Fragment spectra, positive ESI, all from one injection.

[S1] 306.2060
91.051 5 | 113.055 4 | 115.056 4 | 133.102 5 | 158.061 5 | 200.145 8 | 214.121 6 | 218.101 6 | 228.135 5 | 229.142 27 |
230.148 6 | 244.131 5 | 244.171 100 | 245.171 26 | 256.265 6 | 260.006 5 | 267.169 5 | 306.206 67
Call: Composition C18H28NO3+; not identified further. This scan alone may not settle the call. Retention time: 5.7 min.

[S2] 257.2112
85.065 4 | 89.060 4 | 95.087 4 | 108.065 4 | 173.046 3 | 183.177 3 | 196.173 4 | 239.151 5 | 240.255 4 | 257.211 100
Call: Composition C15H29O3+; not identified further. This scan alone may not settle the call. Retention time: 5.9 min.

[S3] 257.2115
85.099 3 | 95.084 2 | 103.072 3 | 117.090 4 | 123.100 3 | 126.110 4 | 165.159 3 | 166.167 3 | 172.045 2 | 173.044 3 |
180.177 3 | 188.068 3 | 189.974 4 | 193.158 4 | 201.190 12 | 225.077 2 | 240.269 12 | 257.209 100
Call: Best ion formula, uncertain: C15H29O3+. This scan alone may not settle the call. Retention time: 5.8 min.

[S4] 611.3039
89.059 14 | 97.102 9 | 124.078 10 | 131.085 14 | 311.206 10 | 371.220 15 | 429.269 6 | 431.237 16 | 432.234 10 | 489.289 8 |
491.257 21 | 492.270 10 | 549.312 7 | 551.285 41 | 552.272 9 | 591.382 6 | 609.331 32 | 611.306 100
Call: Best ion formula, uncertain: C29H48NaO12+. This scan alone may not settle the call. (p = 0.81). Retention time: 6.0 min.
Peaks:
- 89.059 C4H9O2+
- 97.102 C7H13+
- 131.085 C10H11+
- 311.206 C14H31O7+
- 371.220 C21H32NaO4+
- 429.269 C19H41O10+ loss of C10H7NaO2
- 431.237 C23H36NaO6+ loss of C6H12O6
- 489.289 C21H45O12+ loss of C8H3Na
- 611.306 C29H48NaO12+ (precursor)

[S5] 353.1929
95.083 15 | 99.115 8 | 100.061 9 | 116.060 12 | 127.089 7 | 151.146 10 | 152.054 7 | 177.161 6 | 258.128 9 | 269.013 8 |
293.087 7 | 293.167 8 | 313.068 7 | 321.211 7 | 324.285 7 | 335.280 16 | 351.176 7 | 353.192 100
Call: Best ion formula, uncertain: C17H30NaO6+. This scan alone may not settle the call. Retention time: 5.9 min.

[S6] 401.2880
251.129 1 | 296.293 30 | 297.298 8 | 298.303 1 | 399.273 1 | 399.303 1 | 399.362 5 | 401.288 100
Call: Best ion formula, uncertain: C20H42NaO6+. Another ion of the same compound would help confirm this. Retention time: 6.0 min.

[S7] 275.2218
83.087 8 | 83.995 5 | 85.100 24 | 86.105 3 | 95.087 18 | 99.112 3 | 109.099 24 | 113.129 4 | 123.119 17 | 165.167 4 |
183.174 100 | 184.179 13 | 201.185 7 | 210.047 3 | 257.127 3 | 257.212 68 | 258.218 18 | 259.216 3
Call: Best ion formula, uncertain: C15H31O4+. Another ion of the same compound would help confirm this. (p = 0.73). Retention time: 5.9 min.
Peaks:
- 85.100 C6H13+ loss of C9H18O4
- 183.174 C12H23O+ loss of C3H8O3
- 201.185 C12H25O2+ loss of C3H6O2
- 257.212 C15H29O3+ loss of H2O

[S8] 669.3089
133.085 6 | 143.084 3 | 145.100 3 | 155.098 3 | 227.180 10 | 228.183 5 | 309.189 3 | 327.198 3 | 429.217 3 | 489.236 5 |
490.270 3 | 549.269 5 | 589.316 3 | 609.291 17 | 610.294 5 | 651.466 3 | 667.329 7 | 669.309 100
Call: Best ion formula, uncertain: C31H50NaO14+. (p = 0.60). Retention time: 5.9 min.
Peaks:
- 227.180 C17H23+
- 309.189 C14H29O7+
- 609.291 C31H45O12+ loss of H5NaO2
- 669.309 C31H50NaO14+ (precursor)

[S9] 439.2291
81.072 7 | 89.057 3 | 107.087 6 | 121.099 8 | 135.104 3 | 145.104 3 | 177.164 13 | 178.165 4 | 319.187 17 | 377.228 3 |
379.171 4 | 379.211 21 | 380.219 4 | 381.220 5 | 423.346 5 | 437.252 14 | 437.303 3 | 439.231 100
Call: Best ion formula, uncertain: C21H36NaO8+. (p = 0.67). Retention time: 5.8 min.
Peaks:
- 177.164 C13H21+
- 319.187 C17H28NaO4+ loss of C4H8O4
- 377.228 C20H34NaO5+ loss of CH2O3
- 379.171 C18H28NaO7+ loss of C3H8O
- 380.219 C21H32O6+•
- 439.231 C21H36NaO8+ (precursor)

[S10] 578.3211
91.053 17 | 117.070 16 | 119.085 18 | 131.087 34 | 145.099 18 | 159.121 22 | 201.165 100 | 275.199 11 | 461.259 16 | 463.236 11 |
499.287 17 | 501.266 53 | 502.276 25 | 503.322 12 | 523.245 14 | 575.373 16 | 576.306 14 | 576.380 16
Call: Best ion formula, uncertain: C27H48NO12+. This scan alone may not settle the call. Retention time: 5.7 min.

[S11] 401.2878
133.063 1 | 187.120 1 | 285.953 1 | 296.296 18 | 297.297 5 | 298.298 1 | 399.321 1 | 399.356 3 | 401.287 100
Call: Composition C20H42NaO6+; not identified further. Another ion of the same compound would help confirm this. Retention time: 6.0 min.

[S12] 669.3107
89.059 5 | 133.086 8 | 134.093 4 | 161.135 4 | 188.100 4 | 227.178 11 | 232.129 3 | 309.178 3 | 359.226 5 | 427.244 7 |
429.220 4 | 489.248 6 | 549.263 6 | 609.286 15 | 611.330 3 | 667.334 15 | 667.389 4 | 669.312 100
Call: Best ion formula, uncertain: C31H50NaO14+. This scan alone may not settle the call. Retention time: 5.8 min.

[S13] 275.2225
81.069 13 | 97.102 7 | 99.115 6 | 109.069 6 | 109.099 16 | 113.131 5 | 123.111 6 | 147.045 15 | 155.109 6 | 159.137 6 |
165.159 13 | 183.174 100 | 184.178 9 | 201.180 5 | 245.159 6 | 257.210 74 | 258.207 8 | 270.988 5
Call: Candidate ion formulas, none certain: C15H31O4+, score 0.95. Top candidate: [M+H]+ of C15H30O4. Assuming C15H31O4+: fragments: 257.210 C15H29O3+, 183.174 C12H23O+, 159.137 C9H19O2+, 81.069 C6H9+. Retention time: 5.9 min.

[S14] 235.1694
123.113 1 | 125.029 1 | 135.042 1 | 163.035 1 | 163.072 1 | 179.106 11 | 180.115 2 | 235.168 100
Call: C15H23O2+; most likely C15H22O2 as [M+H]+. No structure assigned. This scan alone may not settle the call. (p = 0.79). Retention time: 6.0 min.
Peaks:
- 179.106 C11H15O2+ loss of C4H8
- 180.115 C11H16O2+•
- 235.168 C15H23O2+ (precursor)
Chance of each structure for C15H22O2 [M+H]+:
- 1-[3-methyl-4-[(2-methylpropan-2-yl)oxy]phenyl]butan-1-one, CCCC(=O)c1ccc(OC(C)(C)C)c(C)c1: 12%
- other: 88%

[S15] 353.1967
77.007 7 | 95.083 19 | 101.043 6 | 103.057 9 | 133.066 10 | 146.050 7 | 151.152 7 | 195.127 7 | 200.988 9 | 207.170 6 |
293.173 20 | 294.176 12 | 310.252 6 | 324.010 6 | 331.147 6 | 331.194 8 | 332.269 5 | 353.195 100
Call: Best ion formula, uncertain: C19H29O6+. This scan alone may not settle the call. Retention time: 5.7 min.

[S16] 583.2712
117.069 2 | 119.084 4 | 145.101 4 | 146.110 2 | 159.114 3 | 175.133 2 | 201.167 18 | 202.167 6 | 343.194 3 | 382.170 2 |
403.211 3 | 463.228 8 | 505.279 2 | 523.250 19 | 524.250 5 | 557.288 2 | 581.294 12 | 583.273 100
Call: C27H44NaO12+; most likely C27H44O12 as [M+Na]+. No structure assigned. (p = 0.71). Retention time: 5.7 min.
Peaks:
- 117.069 C9H9+
- 119.084 C9H11+
- 145.101 C11H13+
- 146.110 C11H14+•
- 175.133 C9H19O3+
- 343.194 C14H31O9+
- 403.211 C21H32NaO6+ loss of C6H12O6
- 463.228 C23H36NaO8+ loss of C4H8O4
- 505.279 C26H42NaO8+ loss of CH2O4
- 523.250 C25H40NaO10+ loss of C2H4O2
- 583.273 C27H44NaO12+ (precursor)

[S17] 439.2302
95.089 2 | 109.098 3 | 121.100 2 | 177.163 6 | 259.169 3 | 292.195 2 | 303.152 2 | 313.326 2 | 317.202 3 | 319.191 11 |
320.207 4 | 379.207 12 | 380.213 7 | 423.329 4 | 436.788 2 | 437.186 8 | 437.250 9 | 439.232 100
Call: Best ion formula, uncertain: C21H36NaO8+. Retention time: 5.8 min.

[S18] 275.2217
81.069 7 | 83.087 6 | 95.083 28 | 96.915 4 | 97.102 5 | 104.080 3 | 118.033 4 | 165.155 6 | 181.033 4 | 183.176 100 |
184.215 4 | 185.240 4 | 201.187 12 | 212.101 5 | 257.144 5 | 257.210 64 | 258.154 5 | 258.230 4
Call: Best ion formula, uncertain: C15H31O4+. Another ion of the same compound would help confirm this. Much of the strong signal is not assigned to this ion. Retention time: 5.8 min.

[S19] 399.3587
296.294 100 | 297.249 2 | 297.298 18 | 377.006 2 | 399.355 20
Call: [M+H]+ of C23H46N2O3; probably pendecamaine, CCCCCCCCCCCCCCCC(=O)NCCC[N+](C)(C)CC(=O)[O-] or a near isomer. This scan alone may not settle the call. (p = 0.73). Retention time: 6.0 min.
Peaks:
- 296.294 C19H38NO+ loss of C4H9NO2
- 399.355 C23H47N2O3+ (precursor)
Chance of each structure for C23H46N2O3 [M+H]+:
- pendecamaine, CCCCCCCCCCCCCCCC(=O)NCCC[N+](C)(C)CC(=O)[O-]: 73%
- other: 27%

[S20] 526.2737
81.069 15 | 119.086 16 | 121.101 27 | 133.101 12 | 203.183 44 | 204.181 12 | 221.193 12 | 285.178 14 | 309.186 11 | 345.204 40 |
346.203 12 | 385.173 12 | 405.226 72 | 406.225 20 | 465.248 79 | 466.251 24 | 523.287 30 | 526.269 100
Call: By mass alone: 121.101 C9H13+, 119.086 C9H11+, 81.069 C6H9+. Retention time: 6.0 min.

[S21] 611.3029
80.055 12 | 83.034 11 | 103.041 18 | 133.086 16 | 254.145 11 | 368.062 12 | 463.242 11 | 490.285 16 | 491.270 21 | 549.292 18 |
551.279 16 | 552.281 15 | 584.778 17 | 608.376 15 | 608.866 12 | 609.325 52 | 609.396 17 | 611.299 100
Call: Best ion formula, uncertain: C29H48NaO12+. This scan alone may not settle the call. Much of the strong signal is not assigned to this ion. Retention time: 6.0 min.

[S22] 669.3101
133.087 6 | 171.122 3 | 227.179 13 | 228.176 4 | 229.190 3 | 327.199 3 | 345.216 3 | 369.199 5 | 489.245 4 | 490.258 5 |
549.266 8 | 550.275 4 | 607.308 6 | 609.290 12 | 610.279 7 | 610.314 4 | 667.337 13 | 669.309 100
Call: Best ion formula, uncertain: C31H50NaO14+. Retention time: 5.9 min.

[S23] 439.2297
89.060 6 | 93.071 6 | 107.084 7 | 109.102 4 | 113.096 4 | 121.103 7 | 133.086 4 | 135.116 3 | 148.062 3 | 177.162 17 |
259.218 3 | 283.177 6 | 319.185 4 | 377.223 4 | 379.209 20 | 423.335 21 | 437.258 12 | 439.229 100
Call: Best ion formula, uncertain: C21H36NaO8+. Retention time: 6.0 min.

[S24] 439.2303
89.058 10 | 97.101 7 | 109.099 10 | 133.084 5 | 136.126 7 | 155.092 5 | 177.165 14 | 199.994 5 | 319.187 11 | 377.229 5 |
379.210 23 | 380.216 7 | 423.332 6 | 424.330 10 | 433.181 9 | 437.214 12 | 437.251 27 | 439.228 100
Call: Best ion formula, uncertain: C21H36NaO8+. Retention time: 5.8 min.

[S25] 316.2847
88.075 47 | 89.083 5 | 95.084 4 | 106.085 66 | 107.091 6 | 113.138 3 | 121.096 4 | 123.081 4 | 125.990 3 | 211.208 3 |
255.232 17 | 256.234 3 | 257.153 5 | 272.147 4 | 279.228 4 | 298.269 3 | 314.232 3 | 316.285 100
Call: [M+H]+ of C18H37NO3; a weak lead is N,N-bis(2-hydroxyethyl)tetradecanamide, CCCCCCCCCCCCCC(=O)N(CCO)CCO or something close to it. This scan alone may not settle the call. (p = 0.61). Retention time: 6.0 min.
Peaks:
- 88.075 C4H10NO+
- 106.085 C4H12NO2+
- 123.081 C8H11O+ loss of C10H27NO2
- 255.232 C16H31O2+ loss of C2H7NO
- 316.285 C18H38NO3+ (precursor)
Chance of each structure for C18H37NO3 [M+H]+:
- N,N-bis(2-hydroxyethyl)tetradecanamide, CCCCCCCCCCCCCC(=O)N(CCO)CCO: 61%
- other: 39%

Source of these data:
Species: Homo sapiens
MS platform: maXis
Study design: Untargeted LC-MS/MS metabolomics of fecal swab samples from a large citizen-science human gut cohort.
Clinical group: unhealthy (not otherwise specified)
Extract: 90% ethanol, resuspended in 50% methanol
Material: feces
Title: AmericanGut3K dataset
MassIVE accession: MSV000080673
